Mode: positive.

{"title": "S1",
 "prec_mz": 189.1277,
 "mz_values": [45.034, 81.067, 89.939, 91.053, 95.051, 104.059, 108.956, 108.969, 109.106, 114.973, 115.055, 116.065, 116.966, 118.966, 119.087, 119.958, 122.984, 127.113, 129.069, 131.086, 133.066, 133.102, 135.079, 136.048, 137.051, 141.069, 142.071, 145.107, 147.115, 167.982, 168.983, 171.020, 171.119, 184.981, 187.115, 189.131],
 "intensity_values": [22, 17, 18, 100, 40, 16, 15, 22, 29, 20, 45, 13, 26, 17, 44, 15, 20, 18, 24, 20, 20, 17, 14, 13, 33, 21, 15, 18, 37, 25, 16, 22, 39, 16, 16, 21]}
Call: Best ion formula, uncertain: C13H17O+. Much of the strong signal is not assigned to this ion. RT = 461 s

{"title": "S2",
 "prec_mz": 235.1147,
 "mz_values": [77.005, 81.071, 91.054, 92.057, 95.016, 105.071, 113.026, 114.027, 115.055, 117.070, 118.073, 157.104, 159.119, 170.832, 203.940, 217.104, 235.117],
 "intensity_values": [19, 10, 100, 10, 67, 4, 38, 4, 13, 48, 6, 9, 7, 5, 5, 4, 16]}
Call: Small ions: 117.070 C9H9+, 115.055 C9H7+, 91.054 C7H7+. Commonly read as 91.054 (benzyl or tropylium), though other structures fit. RT = 462 s

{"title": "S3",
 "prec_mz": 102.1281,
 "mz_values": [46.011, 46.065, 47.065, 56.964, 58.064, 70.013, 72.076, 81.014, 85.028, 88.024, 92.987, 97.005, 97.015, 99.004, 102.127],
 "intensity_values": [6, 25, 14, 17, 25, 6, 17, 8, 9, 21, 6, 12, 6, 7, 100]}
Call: Composition C6H16N+; not identified further. A better scan would help confirm this. RT = 463 s

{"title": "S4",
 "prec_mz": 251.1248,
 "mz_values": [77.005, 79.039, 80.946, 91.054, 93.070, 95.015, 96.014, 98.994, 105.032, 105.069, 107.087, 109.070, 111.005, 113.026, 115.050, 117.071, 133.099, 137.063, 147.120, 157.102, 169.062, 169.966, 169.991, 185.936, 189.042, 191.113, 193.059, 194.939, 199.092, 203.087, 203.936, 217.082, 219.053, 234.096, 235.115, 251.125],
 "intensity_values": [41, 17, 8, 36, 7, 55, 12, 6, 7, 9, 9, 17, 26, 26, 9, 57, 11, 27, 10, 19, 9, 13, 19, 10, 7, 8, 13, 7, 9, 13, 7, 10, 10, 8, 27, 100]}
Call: Best ion formula, uncertain: C12H20NaO4+. RT = 464 s

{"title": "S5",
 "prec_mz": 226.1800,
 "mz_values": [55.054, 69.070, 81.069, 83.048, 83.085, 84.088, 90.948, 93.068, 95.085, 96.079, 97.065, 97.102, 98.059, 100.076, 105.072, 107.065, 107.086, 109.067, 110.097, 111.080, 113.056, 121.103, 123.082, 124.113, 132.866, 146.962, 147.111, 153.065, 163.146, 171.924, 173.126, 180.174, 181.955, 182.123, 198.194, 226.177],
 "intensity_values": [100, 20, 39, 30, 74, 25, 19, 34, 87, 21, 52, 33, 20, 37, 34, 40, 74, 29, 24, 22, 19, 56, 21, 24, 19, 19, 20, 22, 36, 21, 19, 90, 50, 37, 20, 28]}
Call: Composition C13H24NO2+; not identified further. RT = 466 s

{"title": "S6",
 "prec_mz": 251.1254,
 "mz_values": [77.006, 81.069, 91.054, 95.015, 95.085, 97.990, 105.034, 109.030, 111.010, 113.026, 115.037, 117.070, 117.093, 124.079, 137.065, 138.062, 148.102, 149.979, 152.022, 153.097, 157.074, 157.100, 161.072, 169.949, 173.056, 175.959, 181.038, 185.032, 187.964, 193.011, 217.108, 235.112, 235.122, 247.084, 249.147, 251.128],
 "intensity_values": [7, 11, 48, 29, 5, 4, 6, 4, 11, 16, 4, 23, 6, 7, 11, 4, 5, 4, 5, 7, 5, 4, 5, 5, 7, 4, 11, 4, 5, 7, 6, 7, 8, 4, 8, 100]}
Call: Small ions: 95.085 C7H11+, 81.069 C6H9+. RT = 466 s

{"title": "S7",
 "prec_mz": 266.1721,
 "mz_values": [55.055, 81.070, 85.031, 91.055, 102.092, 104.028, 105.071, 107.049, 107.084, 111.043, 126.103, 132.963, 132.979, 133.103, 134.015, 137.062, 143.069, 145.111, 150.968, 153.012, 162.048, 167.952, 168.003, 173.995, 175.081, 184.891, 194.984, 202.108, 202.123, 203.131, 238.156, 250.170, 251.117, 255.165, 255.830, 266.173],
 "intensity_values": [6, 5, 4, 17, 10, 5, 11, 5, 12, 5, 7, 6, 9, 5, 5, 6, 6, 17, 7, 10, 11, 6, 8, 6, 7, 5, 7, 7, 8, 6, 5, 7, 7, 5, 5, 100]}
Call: Composition C13H25NNaO3+; not identified further. Another ion of the same compound would help confirm this. RT = 468 s

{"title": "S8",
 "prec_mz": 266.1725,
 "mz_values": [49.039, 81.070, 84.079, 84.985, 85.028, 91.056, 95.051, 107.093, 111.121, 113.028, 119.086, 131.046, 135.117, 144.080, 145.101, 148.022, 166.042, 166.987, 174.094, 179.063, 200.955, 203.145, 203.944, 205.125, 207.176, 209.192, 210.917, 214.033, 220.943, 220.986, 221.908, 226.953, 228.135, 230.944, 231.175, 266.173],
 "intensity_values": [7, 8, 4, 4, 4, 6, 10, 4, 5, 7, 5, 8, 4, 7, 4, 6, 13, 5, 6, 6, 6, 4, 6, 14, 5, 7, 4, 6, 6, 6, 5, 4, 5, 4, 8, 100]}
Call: Composition C13H25NNaO3+; not identified further. Another ion of the same compound would help confirm this. RT = 468 s

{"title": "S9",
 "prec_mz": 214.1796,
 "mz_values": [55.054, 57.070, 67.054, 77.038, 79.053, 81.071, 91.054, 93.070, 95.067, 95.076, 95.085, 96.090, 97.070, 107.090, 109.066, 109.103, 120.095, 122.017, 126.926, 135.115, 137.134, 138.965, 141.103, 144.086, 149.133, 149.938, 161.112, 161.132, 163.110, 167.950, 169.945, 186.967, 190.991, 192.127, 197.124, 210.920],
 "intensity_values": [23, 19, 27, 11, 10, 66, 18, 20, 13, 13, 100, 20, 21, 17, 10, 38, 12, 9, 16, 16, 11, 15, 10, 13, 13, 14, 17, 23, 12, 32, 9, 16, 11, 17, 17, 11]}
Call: Composition C12H24NO2+; not identified further. Much of the strong signal is not assigned to this ion. RT = 469 s

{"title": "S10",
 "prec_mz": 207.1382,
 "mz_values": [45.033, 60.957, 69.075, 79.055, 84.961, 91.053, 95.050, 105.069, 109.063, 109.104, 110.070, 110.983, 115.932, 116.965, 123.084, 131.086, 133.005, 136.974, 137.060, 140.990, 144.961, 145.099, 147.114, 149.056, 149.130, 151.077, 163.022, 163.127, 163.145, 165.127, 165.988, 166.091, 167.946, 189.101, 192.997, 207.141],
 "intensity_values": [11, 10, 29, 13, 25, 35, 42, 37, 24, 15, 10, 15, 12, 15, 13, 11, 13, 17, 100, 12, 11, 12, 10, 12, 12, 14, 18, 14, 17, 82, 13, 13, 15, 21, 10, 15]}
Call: Composition C13H19O2+; not identified further. RT = 472 s

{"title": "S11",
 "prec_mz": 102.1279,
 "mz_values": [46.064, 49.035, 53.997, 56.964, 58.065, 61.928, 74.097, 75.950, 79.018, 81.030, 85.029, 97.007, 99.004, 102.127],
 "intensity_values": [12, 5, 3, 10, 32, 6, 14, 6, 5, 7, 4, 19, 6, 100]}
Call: [M+H]+ of C6H15N; best candidate, uncertain: Triethylamine, CCN(CC)CC. RT = 474 s

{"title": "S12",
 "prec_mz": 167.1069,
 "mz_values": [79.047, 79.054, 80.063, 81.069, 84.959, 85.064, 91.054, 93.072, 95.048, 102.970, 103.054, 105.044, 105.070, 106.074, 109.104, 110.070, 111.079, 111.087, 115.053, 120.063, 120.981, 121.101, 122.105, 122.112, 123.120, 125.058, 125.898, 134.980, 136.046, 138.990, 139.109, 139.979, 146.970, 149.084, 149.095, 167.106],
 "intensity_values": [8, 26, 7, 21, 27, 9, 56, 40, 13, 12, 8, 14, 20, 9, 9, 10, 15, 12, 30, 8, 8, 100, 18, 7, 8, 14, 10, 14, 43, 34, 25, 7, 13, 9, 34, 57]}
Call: Composition C10H15O2+; not identified further. RT = 476 s

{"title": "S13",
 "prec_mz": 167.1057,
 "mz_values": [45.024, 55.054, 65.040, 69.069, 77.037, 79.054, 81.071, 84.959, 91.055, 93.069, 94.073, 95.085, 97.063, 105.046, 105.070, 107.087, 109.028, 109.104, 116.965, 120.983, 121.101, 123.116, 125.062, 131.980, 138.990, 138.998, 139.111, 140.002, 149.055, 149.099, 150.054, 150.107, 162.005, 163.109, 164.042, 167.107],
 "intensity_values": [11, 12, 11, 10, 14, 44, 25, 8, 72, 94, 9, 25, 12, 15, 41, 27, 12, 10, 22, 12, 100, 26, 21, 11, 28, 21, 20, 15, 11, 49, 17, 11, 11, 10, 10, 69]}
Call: Composition C10H15O2+; not identified further. RT = 477 s

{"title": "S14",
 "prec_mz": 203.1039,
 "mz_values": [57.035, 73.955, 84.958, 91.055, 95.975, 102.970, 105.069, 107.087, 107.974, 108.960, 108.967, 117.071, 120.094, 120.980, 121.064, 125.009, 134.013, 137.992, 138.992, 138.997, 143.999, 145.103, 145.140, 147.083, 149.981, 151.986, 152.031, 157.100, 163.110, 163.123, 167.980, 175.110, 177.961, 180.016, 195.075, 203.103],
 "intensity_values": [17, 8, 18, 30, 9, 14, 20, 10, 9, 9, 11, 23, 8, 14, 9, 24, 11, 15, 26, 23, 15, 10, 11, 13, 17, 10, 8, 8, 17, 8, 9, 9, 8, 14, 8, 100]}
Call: Composition C11H16NaO2+; not identified further. Another ion of the same compound would help confirm this. RT = 478 s

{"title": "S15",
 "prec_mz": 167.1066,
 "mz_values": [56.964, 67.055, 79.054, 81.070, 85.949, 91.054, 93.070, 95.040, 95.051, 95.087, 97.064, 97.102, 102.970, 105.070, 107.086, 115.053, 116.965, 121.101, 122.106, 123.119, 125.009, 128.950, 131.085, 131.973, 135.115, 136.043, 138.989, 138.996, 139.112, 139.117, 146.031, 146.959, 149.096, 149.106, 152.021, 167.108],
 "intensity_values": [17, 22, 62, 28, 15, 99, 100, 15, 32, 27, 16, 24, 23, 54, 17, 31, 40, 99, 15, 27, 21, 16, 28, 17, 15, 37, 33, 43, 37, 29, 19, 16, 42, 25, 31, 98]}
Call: Composition C10H15O2+; not identified further. RT = 478 s

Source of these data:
Source: Dictyotales
Acquired on: UHPLC-ESI-MS qTof
Preparation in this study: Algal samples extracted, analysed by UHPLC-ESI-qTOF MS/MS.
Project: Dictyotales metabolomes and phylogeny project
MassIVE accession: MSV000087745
